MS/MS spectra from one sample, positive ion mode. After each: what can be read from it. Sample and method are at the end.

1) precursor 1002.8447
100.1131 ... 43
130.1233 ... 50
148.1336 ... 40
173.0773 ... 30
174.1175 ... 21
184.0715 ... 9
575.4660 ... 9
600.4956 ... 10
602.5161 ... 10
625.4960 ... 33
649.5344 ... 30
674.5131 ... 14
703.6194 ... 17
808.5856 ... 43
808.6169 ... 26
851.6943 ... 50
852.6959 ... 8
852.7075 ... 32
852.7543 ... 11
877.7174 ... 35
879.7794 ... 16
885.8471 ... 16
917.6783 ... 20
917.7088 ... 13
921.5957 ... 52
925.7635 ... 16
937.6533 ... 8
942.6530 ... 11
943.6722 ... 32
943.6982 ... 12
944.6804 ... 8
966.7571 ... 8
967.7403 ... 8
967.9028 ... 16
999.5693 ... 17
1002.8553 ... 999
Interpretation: Tentative composition C65H112NO6+. RT = 10.2 min

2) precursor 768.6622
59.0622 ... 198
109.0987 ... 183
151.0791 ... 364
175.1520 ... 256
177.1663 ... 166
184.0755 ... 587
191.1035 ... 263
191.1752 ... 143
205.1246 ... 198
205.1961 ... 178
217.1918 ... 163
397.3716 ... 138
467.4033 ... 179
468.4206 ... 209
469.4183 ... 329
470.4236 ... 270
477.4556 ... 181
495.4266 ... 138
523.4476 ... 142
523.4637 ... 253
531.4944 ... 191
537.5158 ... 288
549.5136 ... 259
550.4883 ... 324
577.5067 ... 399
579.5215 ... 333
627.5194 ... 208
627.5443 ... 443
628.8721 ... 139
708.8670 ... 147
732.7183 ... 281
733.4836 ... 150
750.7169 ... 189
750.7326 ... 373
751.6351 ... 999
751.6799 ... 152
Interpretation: Unassigned. RT = 9.6 min

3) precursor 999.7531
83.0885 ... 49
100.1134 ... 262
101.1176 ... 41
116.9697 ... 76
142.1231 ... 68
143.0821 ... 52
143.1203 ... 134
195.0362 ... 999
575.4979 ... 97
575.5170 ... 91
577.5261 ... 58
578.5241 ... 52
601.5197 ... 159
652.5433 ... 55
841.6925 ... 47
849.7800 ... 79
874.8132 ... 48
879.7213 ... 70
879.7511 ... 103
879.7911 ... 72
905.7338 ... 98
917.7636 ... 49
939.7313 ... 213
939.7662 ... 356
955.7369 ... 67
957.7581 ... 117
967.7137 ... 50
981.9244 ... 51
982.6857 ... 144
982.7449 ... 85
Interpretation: Tentative composition C59H104N2O8P+. RT = 10.4 min.
Peak formulas, by exact mass: 100.1134 C6H14N+; 142.1231 C8H16NO+; 143.0821 C6H11N2O2+; 652.5433 C39H75NO4P+; 939.7313 C57H100N2O6P+ loss of C2H4O2; 957.7581 C58H104NO7P+•

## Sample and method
Sample origin: Homo sapiens
Method: QTOF positive mode
Material: blood plasma
Treatment: electroconvulsive therapy
Time: about 3 weeks, before tenth ECT
Clinical group: treatment-resistant depression
Project: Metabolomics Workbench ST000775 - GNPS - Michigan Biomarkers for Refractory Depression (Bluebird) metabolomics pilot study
